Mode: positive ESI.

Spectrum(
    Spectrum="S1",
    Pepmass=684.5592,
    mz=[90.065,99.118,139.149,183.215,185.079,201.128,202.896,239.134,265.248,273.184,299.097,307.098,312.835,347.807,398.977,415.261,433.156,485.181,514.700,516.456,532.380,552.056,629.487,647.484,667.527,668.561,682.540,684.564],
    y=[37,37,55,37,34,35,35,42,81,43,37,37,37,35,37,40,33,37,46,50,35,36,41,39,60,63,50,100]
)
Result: Best ion formula, uncertain: C36H78NO10+. This scan alone may not settle the call. Some main peaks are unassigned, so the spectrum may be mixed. It comes off at 8.8 min.

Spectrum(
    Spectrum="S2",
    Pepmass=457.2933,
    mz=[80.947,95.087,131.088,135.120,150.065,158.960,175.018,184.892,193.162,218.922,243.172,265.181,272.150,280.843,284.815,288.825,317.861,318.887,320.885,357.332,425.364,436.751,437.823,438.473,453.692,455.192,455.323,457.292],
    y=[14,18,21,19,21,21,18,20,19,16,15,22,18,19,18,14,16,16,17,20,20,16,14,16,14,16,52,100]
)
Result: Best ion formula, uncertain: C26H42NaO5+. Another ion of the same compound would help confirm this. Some main peaks are unassigned, so the spectrum may be mixed. It comes off at 8.8 min.

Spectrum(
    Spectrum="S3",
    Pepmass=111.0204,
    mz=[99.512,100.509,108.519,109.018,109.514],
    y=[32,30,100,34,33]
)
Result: Best ion formula, uncertain: C2H8O3P+. This scan alone may not settle the call. Some main peaks are unassigned, so the spectrum may be mixed. It comes off at 9.1 min.

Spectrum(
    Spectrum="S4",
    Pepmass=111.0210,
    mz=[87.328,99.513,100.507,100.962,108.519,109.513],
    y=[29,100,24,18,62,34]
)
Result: Best ion formula, uncertain: C2H8O3P+. This scan alone may not settle the call. Some main peaks are unassigned, so the spectrum may be mixed. It comes off at 9.0 min.

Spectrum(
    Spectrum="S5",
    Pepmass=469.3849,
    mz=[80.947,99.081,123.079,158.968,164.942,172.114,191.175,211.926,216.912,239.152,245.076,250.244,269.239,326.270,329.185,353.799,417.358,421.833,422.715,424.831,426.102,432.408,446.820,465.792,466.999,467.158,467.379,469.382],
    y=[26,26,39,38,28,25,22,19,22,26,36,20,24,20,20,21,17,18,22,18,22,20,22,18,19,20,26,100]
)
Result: Best ion formula, uncertain: C26H54NaO5+. Another ion of the same compound would help confirm this. Some main peaks are unassigned, so the spectrum may be mixed. It comes off at 8.9 min.

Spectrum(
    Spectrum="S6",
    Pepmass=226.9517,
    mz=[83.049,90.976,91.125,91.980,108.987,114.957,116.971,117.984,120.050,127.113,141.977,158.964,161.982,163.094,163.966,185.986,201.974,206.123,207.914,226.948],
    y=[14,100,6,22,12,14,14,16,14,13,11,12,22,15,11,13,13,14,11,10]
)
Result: Likely inorganic or metal-containing ion. This scan alone may not settle the call. Estimated probability 0.78. It comes off at 9.1 min.

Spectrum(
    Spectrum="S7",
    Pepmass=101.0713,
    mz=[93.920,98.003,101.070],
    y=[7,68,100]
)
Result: Best ion formula, uncertain: C4H9N2O+. This scan alone may not settle the call. It comes off at 9.0 min.

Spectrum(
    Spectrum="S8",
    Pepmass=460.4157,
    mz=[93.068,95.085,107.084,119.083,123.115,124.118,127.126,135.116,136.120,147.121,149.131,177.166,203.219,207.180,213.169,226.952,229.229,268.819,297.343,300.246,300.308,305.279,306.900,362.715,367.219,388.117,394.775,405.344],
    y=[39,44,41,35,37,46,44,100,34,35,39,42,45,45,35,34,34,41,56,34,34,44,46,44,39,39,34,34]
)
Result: Best ion formula, uncertain: C30H54NO2+. Some main peaks are unassigned, so the spectrum may be mixed. It comes off at 9.0 min.

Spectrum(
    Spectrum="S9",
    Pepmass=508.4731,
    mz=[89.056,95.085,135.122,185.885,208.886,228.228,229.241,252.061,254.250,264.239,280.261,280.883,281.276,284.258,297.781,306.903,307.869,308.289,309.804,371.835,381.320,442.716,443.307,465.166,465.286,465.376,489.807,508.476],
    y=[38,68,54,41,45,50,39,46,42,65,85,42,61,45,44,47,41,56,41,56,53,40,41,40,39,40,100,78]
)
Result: Best ion formula, uncertain: C32H62NO3+. This scan alone may not settle the call. Some main peaks are unassigned, so the spectrum may be mixed. It comes off at 8.8 min.

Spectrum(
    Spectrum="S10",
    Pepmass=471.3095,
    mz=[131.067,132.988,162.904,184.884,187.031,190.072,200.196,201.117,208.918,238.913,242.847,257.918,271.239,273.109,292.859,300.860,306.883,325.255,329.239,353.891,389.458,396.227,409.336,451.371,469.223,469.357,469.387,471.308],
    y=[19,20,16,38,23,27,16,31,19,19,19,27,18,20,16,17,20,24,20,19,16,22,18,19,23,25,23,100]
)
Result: Best ion formula, uncertain: C27H44NaO5+. Another ion of the same compound would help confirm this. Some main peaks are unassigned, so the spectrum may be mixed. It comes off at 9.0 min.

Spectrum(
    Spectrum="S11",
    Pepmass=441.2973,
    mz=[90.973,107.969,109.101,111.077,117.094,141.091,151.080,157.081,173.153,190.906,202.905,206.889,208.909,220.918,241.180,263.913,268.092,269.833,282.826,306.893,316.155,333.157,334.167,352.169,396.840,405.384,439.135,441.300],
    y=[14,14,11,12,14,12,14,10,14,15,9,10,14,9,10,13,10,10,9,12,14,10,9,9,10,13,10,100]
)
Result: Ion formula C26H42NaO4+; adduct and structure open. Another ion of the same compound would help confirm this. Some main peaks are unassigned, so the spectrum may be mixed. It comes off at 9.1 min.

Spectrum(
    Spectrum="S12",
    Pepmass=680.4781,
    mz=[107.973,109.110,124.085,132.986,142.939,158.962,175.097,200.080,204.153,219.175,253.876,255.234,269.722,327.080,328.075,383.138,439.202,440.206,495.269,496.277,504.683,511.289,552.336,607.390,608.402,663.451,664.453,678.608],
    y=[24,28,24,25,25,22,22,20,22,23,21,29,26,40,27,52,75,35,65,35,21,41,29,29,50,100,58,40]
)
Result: Best ion formula, uncertain: C42H67NO4P+. This scan alone may not settle the call. It comes off at 9.2 min.

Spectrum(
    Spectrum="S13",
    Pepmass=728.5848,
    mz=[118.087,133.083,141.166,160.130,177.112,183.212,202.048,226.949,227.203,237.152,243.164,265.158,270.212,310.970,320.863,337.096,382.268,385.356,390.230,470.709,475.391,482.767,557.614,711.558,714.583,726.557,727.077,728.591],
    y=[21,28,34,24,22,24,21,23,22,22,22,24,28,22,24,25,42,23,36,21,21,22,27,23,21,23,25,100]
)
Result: Best ion formula, uncertain: C38H82NO11+. This scan alone may not settle the call. Some main peaks are unassigned, so the spectrum may be mixed. It comes off at 8.8 min.

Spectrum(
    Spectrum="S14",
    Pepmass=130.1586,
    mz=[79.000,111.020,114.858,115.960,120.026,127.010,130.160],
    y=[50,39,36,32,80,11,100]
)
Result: Ion formula C8H20N+; adduct and structure open. This scan alone may not settle the call. Some main peaks are unassigned, so the spectrum may be mixed. It comes off at 9.1 min.

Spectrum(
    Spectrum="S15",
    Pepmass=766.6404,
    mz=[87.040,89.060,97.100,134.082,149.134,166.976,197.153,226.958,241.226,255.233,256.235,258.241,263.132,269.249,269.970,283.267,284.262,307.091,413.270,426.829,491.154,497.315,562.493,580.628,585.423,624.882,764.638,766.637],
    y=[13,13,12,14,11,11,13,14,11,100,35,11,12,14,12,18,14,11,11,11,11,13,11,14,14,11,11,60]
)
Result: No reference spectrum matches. No formula scored well. Low-mass fragments fit 149.134 C11H17+, 97.100 C7H13+, 89.060 C4H9O2+. It comes off at 9.0 min.

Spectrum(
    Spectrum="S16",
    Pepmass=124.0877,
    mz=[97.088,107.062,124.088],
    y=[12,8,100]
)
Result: Ion formula C6H10N3+; adduct and structure open. This scan alone may not settle the call. It comes off at 9.1 min.

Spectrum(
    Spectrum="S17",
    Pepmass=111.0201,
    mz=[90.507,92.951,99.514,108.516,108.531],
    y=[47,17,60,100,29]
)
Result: Best ion formula, uncertain: C2H8O3P+. This scan alone may not settle the call. Some main peaks are unassigned, so the spectrum may be mixed. It comes off at 9.2 min.

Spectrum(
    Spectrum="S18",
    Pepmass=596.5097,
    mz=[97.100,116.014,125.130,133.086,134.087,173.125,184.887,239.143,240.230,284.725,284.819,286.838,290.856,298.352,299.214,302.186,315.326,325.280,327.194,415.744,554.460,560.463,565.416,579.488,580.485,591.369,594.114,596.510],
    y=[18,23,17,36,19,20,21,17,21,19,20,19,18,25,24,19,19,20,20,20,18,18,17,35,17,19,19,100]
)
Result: Ion formula C32H70NO8+; adduct and structure open. This scan alone may not settle the call. Some main peaks are unassigned, so the spectrum may be mixed. It comes off at 8.8 min.

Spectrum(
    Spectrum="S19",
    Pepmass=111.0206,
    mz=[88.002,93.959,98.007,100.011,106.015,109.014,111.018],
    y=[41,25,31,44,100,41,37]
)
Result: Best ion formula, uncertain: C2H8O3P+. This scan alone may not settle the call. Some main peaks are unassigned, so the spectrum may be mixed. It comes off at 9.1 min.

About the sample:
Source: Homo sapiens
MS platform: maXis
Time: week 9
Clinical group: healthy
Method: C18 positive ESI, maXis Q-TOF
Treatment: personal products resumed
Material: skin swab, Face
Title: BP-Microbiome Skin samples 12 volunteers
